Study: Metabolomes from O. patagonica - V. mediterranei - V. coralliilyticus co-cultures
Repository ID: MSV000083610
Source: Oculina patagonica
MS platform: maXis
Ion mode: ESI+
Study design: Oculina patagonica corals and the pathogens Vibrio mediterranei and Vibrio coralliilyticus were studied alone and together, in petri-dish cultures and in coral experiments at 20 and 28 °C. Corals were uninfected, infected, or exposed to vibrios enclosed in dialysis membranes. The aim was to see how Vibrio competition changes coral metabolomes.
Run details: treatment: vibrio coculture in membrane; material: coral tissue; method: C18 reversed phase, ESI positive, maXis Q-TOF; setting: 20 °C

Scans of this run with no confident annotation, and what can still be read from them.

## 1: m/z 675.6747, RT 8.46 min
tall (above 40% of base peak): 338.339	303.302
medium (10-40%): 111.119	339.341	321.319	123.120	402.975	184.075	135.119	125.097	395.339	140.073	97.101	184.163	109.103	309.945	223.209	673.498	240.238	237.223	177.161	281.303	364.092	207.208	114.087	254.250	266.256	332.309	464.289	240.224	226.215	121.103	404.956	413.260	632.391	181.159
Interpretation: Ion formula C44H87N2O2+; adduct and structure open. This scan alone may not settle the call. Much of the strong signal is not assigned to this ion.

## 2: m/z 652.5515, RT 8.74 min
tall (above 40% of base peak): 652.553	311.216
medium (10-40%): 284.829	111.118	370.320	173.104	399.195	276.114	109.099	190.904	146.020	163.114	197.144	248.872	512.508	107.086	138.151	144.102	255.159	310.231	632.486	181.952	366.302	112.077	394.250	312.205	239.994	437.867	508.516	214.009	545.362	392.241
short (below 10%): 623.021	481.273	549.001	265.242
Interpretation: Best ion formula, uncertain: C39H74NO6+.

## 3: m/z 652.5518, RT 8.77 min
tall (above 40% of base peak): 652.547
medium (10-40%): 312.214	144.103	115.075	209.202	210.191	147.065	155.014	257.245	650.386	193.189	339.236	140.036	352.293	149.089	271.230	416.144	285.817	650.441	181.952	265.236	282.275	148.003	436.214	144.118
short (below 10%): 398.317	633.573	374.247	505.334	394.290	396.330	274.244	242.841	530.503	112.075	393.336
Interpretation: Best ion formula, uncertain: C39H74NO6+.

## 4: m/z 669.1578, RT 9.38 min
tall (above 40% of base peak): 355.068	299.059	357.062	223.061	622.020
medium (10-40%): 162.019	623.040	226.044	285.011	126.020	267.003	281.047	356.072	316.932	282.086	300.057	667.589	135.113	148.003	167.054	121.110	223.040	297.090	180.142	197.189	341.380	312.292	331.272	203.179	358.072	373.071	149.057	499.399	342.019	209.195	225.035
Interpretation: Likely siloxane background ion. This scan alone may not settle the call. Estimated probability 0.93.

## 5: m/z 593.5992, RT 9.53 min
tall (above 40% of base peak): 310.312 [C20H40NO+]
medium (10-40%): 327.337 [C20H43N2O+]	311.315	309.327 [C20H41N2+]
short (below 10%): 282.278 [C18H36NO+]	337.273	590.584	363.785	312.328 [C20H42NO+]	240.173	539.119	310.357	277.136	214.993	362.198	360.101
Interpretation: Likely formula C38H76N2O2 ([M+H]+, ion C38H77N2O2+). This scan alone may not settle the call. Estimated probability 0.73.
Chance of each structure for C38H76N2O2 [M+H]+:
- 0.36 CCCCCCCCCCCCCCCCCC(=O)NCCNC(=O)CCCCCCCCCCCCCCCCC
- 0.05 CC(C)CCCCCCCCCCCCCCC(=O)NCCNC(=O)CCCCCCCCCCCCCCC(C)C
- 0.59 not listed

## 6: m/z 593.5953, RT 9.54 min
tall (above 40% of base peak): 310.312 [C20H40NO+]
medium (10-40%): 327.338 [C20H43N2O+]	311.311	309.328 [C20H41N2+]
short (below 10%): 327.379	423.306	291.191	283.301 [C19H39O+]	310.356	175.017	328.339	487.156	339.284	212.094	309.868	329.245
Interpretation: Likely formula C38H76N2O2 ([M+H]+, ion C38H77N2O2+). This scan alone may not settle the call. Estimated probability 0.73.
Chance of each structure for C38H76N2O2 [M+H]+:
- 0.36 CCCCCCCCCCCCCCCCCC(=O)NCCNC(=O)CCCCCCCCCCCCCCCCC
- 0.05 CC(C)CCCCCCCCCCCCCCC(=O)NCCNC(=O)CCCCCCCCCCCCCCC(C)C
- 0.59 not listed

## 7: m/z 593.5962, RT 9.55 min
tall (above 40% of base peak): 310.310 [C20H40NO+]
medium (10-40%): 311.314	309.330	327.336 [C20H43N2O+]	328.340
short (below 10%): 338.339	281.017	509.433	433.288	243.070	281.300	355.072	244.267	250.062	394.372	379.209	299.050	385.153	424.128	312.314	339.355	374.045	505.359	190.967	455.227	157.963	493.316	286.025	593.593 [C38H77N2O2+ (precursor)]
Interpretation: Likely formula C38H76N2O2 ([M+H]+, ion C38H77N2O2+). This scan alone may not settle the call. Estimated probability 0.73.
Chance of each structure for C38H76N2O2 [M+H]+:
- 0.36 CCCCCCCCCCCCCCCCCC(=O)NCCNC(=O)CCCCCCCCCCCCCCCCC
- 0.05 CC(C)CCCCCCCCCCCCCCC(=O)NCCNC(=O)CCCCCCCCCCCCCCC(C)C
- 0.59 not listed

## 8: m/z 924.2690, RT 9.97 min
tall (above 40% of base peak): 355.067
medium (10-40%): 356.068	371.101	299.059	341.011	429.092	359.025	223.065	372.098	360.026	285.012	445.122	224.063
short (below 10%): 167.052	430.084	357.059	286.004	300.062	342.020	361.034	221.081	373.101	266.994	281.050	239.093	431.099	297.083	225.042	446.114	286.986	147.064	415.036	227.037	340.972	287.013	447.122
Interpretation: Likely siloxane background ion. Estimated probability 0.95.

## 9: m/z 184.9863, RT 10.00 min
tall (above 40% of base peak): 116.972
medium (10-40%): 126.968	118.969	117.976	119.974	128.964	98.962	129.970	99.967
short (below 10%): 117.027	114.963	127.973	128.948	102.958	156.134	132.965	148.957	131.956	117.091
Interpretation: Likely inorganic or metal-containing ion. Estimated probability 0.80.

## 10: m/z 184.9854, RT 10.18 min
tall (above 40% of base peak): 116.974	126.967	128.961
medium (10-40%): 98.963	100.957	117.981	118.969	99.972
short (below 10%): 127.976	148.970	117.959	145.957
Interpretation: Likely inorganic or metal-containing ion. Estimated probability 0.80.

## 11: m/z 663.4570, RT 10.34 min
tall (above 40% of base peak): 495.262 [C30H40O4P+]	551.321
medium (10-40%): 439.204 [C26H32O4P+]	496.265	607.392 [C38H56O4P+ loss of C4H8]	552.328	608.387	663.451 [C42H64O4P+ (precursor)]	383.135
short (below 10%): 497.264	115.972	610.406	190.902	441.203	148.005	147.112	609.387	609.438	629.019	555.520	379.244	576.905	389.240	363.174	424.133	551.411	340.772
Interpretation: Tentatively Tris(2,4-di-tert-butylphenyl)phosphate, CC(C)(C)c1ccc(OP(=O)(Oc2ccc(C(C)(C)C)cc2C(C)(C)C)Oc2ccc(C(C)(C)C)cc2C(C)(C)C)c(C(C)(C)C)c1 or a related isomer (C42H63O4P, [M+H]+). This scan alone may not settle the call. Estimated probability 0.54.
Chance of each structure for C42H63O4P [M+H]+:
- 0.47 Tris(2,4-di-tert-butylphenyl)phosphate, CC(C)(C)c1ccc(OP(=O)(Oc2ccc(C(C)(C)C)cc2C(C)(C)C)Oc2ccc(C(C)(C)C)cc2C(C)(C)C)c(C(C)(C)C)c1
- 0.04 tris(2,6-ditert-butylphenyl) phosphate, CC(C)(C)c1cccc(C(C)(C)C)c1OP(=O)(Oc1c(C(C)(C)C)cccc1C(C)(C)C)Oc1c(C(C)(C)C)cccc1C(C)(C)C
- 0.03 tris(2,5-ditert-butylphenyl) phosphate, CC(C)(C)c1ccc(C(C)(C)C)c(OP(=O)(Oc2cc(C(C)(C)C)ccc2C(C)(C)C)Oc2cc(C(C)(C)C)ccc2C(C)(C)C)c1
- 0.46 not listed

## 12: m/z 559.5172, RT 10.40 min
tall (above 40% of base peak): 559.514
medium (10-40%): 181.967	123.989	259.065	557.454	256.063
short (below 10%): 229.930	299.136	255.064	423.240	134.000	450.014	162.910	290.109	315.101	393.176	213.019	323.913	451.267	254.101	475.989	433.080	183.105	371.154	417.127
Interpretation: Best ion formula, uncertain: C34H68N2NaO2+. Another ion of the same compound would help confirm this.

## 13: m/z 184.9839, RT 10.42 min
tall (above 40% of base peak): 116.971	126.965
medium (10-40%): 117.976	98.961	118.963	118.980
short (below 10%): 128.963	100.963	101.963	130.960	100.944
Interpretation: Likely inorganic or metal-containing ion. Estimated probability 0.80.

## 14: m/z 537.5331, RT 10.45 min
tall (above 40% of base peak): 282.280 [C18H36NO+]
medium (10-40%): 283.284	299.307 [C18H39N2O+]	281.294 [C18H37N2+]
short (below 10%): 318.792	284.281
Interpretation: Tentatively N-[2-(hexadecanoylamino)ethyl]hexadecanamide, CCCCCCCCCCCCCCCC(=O)NCCNC(=O)CCCCCCCCCCCCCCC or a related isomer (C34H68N2O2, [M+H]+). This scan alone may not settle the call. Estimated probability 0.59.
Chance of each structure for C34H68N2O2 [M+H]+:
- 0.59 N-[2-(hexadecanoylamino)ethyl]hexadecanamide, CCCCCCCCCCCCCCCC(=O)NCCNC(=O)CCCCCCCCCCCCCCC
- 0.41 not listed

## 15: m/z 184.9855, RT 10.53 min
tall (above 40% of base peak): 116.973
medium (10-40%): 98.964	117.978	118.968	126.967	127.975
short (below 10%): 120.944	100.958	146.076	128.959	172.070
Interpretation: Likely inorganic or metal-containing ion. Estimated probability 0.80.

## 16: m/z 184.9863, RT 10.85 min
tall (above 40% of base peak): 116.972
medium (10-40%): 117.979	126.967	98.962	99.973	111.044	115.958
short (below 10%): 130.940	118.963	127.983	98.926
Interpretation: Likely inorganic or metal-containing ion. Estimated probability 0.80.
